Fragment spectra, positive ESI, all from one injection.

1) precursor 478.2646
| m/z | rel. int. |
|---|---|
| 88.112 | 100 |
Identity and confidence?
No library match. Candidate ion formulas, none certain: C22H40NO10+ (score 0.72, explains 63%). Low-mass fragments fit 88.112 C5H14N+. Retention time: 1098 s. Collision energy 30.

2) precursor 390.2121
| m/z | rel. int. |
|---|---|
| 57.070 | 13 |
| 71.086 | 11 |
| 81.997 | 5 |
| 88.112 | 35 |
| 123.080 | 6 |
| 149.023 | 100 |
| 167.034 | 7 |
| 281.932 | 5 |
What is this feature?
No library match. No confident formula. Low-mass fragments fit 123.080 C8H11O+, 88.112 C5H14N+, 71.086 C5H11+, 57.070 C4H9+. The spectrum may be mixed. Retention time: 1093 s. Collision energy 30.

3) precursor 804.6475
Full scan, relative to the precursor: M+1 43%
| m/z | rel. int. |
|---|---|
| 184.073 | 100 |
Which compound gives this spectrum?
Ion formula C45H91NO8P+; adduct and structure open. Class: Glycerophospholipids. Retention time: 1032 s. Collision energy 30.
Peaks: 184.073 = C5H15NO4P+

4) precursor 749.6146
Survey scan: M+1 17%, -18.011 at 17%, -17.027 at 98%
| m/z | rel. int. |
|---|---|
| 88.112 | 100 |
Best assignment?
Tentative composition C41H86N2O7P+. Another ion of the same compound would help confirm this. Retention time: 1059 s. Collision energy 30.
Peaks: 88.112 = C5H14N+

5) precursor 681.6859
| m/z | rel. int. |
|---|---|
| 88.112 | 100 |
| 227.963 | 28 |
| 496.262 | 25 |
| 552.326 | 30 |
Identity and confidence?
A weak lead: Cer 43:1;O2, C43H85NO3, [M+NH4]+. This scan alone may not settle the call. The spectrum may be mixed. Retention time: 1034 s. Collision energy 30.
Peaks: 88.112 = C5H14N+

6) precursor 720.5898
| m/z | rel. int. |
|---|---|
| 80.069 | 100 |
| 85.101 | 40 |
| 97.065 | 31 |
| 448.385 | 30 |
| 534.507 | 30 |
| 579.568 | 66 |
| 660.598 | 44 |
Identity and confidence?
Ion formula C40H83NO7P+; adduct and structure open. The spectrum may be mixed. Retention time: 1040 s. Collision energy 30.

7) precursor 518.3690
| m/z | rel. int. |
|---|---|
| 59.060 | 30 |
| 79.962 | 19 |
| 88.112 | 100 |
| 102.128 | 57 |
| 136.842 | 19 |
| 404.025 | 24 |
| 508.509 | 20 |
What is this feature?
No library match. No confident formula. Low-mass fragments fit 102.128 C6H16N+, 88.112 C5H14N+, 59.060 C2H7N2+. The spectrum may be mixed. Retention time: 1098 s. Collision energy 30.

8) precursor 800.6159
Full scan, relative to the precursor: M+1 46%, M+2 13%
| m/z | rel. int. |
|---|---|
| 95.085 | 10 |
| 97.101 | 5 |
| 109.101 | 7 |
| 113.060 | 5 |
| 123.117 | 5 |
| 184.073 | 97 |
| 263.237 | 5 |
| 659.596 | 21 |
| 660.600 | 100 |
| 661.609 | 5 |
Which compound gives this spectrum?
Ion formula C45H87NO8P+; adduct and structure open. Class: Glycerophospholipids. Retention time: 1048 s. Collision energy 30.
Peaks: 95.085 = C7H11+; 97.101 = C7H13+; 109.101 = C8H13+; 113.060 = C6H9O2+; 123.117 = C9H15+; 184.073 = C5H15NO4P+; 263.237 = C18H31O+; 659.596 = C43H79O4+

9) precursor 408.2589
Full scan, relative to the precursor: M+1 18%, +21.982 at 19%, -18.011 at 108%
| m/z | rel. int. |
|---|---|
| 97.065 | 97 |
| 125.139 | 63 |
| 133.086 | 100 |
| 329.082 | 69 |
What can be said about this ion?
Tentative composition C19H38NO8+. Retention time: 1048 s. Collision energy 30.
Peaks: 97.065 = C6H9O+; 133.086 = C6H13O3+

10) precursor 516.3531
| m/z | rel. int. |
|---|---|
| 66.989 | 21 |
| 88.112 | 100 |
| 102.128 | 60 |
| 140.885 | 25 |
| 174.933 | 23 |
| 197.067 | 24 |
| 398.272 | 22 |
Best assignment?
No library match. No confident formula. Low-mass fragments fit 102.128 C6H16N+, 88.112 C5H14N+. The spectrum may be mixed. Retention time: 1099 s. Collision energy 30.

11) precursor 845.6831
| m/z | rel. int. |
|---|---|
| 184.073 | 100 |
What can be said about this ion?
Probably PC 40:1, C48H94NO8P, as [M+H]+. The selected precursor is its M+1 isotope peak. The spectrum may be mixed. Retention time: 1081 s. Collision energy 30.

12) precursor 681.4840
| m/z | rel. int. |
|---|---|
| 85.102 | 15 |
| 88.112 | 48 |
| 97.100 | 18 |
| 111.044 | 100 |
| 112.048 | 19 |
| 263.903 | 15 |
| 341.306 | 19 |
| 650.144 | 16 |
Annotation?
Tentative composition C42H67NO4P+. The selected precursor is its M+1 isotope peak. The spectrum may be mixed. Retention time: 1100 s. Collision energy 30.

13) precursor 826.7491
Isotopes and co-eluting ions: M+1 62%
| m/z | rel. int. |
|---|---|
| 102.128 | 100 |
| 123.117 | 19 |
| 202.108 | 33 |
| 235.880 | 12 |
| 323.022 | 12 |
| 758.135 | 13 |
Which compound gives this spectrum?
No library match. No confident formula. Low-mass fragments fit 123.117 C9H15+, 102.128 C6H16N+. Retention time: 1035 s. Collision energy 30.

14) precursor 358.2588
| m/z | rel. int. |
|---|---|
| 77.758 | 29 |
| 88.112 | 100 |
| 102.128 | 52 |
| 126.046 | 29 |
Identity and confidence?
Tentative composition C19H36NO5+. This scan alone may not settle the call. The spectrum may be mixed. Retention time: 1061 s. Collision energy 30.
Peaks: 88.112 = C5H14N+; 102.128 = C6H16N+; 126.046 = C10H6+•

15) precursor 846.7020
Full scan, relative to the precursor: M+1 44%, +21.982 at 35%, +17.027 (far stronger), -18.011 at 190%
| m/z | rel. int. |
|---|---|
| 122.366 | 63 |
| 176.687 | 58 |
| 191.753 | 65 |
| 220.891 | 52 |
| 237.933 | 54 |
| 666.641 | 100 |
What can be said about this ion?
Tentative composition C48H96NO10+. Some main peaks are unassigned, so the spectrum may be mixed. Retention time: 1056 s. Collision energy 30.

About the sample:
Organism: Caenorhabditis elegans
Instrument: Thermo Orbitrap ID-X Tribrid
Method: positive mode lipidomics, C18
Genotype: osm-8(dr170) mutant
Time: day 1 adult
Medium: NGM plates with OP50, 51 mM NaCl
Material: whole worms (day 1 adults)
Sample metadata: sample source: C.Elegans tissue
Study: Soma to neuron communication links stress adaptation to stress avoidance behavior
